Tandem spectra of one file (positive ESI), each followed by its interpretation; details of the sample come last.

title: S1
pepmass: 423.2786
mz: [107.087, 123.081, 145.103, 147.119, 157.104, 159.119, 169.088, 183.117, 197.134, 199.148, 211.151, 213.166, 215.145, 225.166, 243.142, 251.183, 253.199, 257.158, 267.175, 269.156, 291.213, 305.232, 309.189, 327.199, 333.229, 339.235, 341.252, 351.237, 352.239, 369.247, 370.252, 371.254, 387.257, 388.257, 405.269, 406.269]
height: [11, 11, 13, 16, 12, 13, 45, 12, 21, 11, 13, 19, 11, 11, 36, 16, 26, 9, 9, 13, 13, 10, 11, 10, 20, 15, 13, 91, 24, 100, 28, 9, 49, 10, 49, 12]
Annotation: Precursor loses H2O to 405.269, 2 H2O to 387.257, 3 H2O to 369.247. Small ions: 107.087 C8H11+. RT = 287 s

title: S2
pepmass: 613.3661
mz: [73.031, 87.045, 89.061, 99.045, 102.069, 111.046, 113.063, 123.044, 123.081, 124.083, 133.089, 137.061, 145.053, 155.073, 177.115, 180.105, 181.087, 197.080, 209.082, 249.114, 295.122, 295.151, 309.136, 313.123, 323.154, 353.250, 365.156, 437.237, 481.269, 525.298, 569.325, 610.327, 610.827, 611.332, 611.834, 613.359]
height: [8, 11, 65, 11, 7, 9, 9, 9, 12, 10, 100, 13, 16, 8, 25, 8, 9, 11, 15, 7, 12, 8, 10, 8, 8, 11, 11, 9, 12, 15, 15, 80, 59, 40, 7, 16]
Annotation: Small ions: 99.045 C5H7O2+, 87.045 C4H7O2+. RT = 286 s

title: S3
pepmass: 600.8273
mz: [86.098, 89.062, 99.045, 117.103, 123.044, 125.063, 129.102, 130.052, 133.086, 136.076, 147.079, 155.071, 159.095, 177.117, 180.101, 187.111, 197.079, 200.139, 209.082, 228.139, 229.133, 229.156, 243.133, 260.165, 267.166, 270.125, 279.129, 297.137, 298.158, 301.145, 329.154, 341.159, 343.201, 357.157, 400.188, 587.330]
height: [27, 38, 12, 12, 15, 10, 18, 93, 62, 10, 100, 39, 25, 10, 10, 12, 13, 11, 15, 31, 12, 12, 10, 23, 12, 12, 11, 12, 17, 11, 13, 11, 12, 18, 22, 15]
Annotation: Small ions: 117.103 C5H13N2O+. RT = 226 s

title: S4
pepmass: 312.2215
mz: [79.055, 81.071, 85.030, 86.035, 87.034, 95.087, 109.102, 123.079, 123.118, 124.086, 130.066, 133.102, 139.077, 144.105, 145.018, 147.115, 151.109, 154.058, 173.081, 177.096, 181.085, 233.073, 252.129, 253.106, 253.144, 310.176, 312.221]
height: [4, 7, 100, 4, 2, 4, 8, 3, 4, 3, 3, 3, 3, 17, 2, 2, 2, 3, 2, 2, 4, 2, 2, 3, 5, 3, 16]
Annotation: Small ions: 109.102 C8H13+, 85.030 C4H5O2+, 81.071 C6H9+. RT = 229 s

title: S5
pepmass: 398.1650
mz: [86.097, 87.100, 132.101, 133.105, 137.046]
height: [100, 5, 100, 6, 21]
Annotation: Ranked ion formulas (unconfirmed): C15H28NO11+ (84% of fragment height). Under C15H28NO11+: assigned ions: 137.046 C4H9O5+, 132.101 C6H14NO2+, 86.097 C5H12N+. RT = 21 s

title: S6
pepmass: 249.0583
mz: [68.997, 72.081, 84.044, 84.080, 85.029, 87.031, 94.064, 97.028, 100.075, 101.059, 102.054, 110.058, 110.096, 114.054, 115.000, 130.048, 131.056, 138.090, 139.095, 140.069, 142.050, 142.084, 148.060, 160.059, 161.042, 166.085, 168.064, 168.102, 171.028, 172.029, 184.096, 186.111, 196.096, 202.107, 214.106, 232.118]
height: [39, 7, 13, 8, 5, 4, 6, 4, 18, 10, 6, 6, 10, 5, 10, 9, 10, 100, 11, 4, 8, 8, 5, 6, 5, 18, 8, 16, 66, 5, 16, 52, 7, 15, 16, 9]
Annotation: Small ions: 102.054 C4H8NO2+, 85.029 C4H5O2+. RT = 17 s

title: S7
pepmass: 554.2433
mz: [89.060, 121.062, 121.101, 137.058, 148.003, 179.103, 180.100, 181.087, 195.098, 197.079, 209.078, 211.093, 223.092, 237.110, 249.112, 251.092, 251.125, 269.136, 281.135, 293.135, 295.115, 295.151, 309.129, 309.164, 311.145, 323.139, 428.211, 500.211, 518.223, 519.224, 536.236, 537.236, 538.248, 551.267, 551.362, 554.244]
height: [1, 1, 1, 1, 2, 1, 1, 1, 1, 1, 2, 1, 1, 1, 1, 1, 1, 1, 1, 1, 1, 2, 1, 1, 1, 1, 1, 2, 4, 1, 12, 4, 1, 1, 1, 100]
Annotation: Precursor loses H2O to 536.236, 2 H2O to 518.223, 3 H2O to 500.211. Small ions: 89.060 C4H9O2+. RT = 296 s

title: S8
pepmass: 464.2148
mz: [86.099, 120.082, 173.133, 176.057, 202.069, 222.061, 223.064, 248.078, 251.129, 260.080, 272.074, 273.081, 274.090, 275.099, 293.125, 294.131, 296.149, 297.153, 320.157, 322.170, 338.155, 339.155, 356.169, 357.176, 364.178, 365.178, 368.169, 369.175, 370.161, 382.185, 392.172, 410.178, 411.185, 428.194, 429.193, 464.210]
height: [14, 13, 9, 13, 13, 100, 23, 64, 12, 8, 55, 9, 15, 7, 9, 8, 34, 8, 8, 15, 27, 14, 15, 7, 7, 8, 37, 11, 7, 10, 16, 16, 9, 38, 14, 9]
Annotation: Precursor loses 2 H2O to 428.194. RT = 226 s

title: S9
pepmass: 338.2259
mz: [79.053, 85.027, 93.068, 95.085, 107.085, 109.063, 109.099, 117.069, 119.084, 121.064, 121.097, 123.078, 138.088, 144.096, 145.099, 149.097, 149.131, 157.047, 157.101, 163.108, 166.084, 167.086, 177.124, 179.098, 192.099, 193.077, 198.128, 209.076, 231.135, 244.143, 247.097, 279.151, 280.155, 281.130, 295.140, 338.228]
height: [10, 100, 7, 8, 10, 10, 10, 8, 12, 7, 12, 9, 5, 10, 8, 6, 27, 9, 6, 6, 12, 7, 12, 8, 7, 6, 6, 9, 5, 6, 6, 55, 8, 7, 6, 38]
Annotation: Precursor loses C3H9N to 279.151. Small ions: 157.101 C12H13+. Ranked ion formulas (unconfirmed): C18H32N3OS+ (67% of fragment height). RT = 302 s

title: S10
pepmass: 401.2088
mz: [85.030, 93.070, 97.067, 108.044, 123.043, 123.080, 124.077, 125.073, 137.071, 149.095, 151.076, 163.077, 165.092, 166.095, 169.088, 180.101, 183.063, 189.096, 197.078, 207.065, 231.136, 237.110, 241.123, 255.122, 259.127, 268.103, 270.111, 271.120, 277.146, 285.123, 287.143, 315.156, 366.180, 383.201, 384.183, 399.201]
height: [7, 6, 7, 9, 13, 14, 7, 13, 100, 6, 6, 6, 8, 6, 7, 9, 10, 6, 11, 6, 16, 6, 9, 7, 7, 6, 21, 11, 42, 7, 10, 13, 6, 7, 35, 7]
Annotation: Precursor loses NH3 to 384.183. Small ions: 93.070 C7H9+, 85.030 C4H5O2+. Ranked ion formulas (unconfirmed): C14H35N4O5P2+ (93% of fragment height). RT = 291 s

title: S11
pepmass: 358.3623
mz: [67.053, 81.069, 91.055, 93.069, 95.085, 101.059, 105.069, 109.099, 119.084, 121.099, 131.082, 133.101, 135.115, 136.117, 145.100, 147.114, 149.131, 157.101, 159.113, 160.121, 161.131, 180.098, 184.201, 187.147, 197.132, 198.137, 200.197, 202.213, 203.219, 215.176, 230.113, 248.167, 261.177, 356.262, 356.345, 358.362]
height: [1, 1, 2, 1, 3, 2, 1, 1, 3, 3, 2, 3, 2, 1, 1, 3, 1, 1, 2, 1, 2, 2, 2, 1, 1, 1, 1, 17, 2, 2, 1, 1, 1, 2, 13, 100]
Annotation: Small ions: 157.101 C12H13+, 91.055 C7H7+. RT = 304 s

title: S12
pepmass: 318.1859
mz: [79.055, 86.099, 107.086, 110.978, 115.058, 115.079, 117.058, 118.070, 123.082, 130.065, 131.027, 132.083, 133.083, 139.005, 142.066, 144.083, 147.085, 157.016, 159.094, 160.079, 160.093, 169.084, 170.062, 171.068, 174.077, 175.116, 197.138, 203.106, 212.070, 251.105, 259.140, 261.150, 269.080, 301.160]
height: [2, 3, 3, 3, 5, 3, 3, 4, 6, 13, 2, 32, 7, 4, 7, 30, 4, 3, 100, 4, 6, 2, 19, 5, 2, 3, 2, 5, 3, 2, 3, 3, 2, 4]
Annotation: Ranked ion formulas (unconfirmed): C14H28N3O3S+ (90% of fragment height). Top candidate: [M+H]+ of C14H27N3O3S. Under C14H28N3O3S+: fragment formulas: 301.160 C14H25N2O3S+, 170.062 C8H12NOS+, 160.079 C7H14NOS+, 159.094 C7H15N2S+, 144.083 C7H14NS+, 142.066 C10H8N+, 132.083 C6H14NS+, 130.065 C9H8N+, 118.070 C5H12NS+, 115.058 C6H11S+. RT = 227 s

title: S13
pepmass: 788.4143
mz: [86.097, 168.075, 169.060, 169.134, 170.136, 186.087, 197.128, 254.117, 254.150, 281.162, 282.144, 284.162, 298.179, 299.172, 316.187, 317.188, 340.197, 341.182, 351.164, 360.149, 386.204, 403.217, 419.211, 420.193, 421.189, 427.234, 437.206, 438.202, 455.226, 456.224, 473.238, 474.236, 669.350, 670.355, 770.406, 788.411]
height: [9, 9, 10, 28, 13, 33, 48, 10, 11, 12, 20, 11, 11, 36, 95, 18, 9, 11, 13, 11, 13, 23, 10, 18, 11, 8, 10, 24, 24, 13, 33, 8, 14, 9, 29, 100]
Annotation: Tentative composition C33H58N9O13+. RT = 202 s.
Peaks: 86.097 C5H12N+; 169.060 C7H9N2O3+; 169.134 C9H17N2O+; 186.087 C7H12N3O3+; 254.150 C12H20N3O3+; 669.350 C30H49N6O11+ (C3H9N3O2 lost); 770.406 C33H56N9O12+ (H2O lost); 788.411 C33H58N9O13+ (precursor)

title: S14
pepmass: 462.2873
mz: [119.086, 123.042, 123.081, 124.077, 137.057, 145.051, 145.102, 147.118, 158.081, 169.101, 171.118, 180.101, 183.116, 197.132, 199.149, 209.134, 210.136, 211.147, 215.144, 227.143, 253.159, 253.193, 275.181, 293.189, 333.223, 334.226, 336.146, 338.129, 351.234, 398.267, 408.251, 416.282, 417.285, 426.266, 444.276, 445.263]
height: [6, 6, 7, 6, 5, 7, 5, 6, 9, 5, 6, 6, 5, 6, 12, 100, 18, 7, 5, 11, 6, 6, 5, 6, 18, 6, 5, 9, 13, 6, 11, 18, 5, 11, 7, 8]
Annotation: Tentative composition C26H40NO6+. RT = 290 s.
Peaks: 119.086 C9H11+; 124.077 C7H10NO+; 145.102 C11H13+; 147.118 C11H15+; 158.081 C7H12NO3+; 169.101 C13H13+; 171.118 C13H15+; 180.101 C10H14NO2+; 183.116 C14H15+; 197.132 C15H17+; 199.149 C15H19+; 209.134 C16H17+; 211.147 C16H19+; 215.144 C15H19O+; 227.143 C16H19O+; 253.159 C18H21O+; 253.193 C19H25+; 333.223 C24H29O+ (C2H11NO5 lost); 336.146 C17H22NO6+ (C9H18 lost); 351.234 C24H31O2+ (C2H9NO4 lost); 398.267 C25H36NO3+ (CH2O2 + H2O lost); 408.251 C26H34NO3+ (3 H2O lost); 416.282 C25H38NO4+ (CH2O2 lost); 426.266 C26H36NO4+ (2 H2O lost); 444.276 C26H38NO5+ (H2O lost)

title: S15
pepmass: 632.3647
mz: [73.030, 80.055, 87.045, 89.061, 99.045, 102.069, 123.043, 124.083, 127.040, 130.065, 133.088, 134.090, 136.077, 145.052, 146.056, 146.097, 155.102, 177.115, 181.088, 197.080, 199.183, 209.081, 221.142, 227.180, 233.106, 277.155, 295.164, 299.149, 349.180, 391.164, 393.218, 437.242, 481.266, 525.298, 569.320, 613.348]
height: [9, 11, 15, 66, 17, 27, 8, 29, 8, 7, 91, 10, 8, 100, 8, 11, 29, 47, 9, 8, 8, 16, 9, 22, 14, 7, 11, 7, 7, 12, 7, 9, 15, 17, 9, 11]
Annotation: Small ions: 146.097 C10H12N+, 130.065 C9H8N+, 99.045 C5H7O2+, 87.045 C4H7O2+, 73.030 C3H5O2+. RT = 286 s

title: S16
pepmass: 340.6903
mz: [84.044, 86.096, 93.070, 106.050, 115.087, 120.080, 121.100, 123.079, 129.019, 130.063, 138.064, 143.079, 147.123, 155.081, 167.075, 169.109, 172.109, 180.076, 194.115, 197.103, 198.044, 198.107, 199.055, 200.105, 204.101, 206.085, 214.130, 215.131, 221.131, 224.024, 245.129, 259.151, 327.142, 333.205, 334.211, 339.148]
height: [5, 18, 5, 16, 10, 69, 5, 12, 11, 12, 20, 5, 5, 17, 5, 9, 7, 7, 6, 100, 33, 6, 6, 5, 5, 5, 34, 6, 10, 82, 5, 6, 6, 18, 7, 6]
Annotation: Small ions: 115.087 C5H11N2O+, 86.096 C5H12N+. RT = 196 s

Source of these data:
Source: Homo sapiens
MS platform: maXis
Extract: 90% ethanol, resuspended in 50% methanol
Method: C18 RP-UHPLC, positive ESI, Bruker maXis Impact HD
Material: feces (swab extract)
Data set: feeding study
Keywords: human, fecal, swab wash test
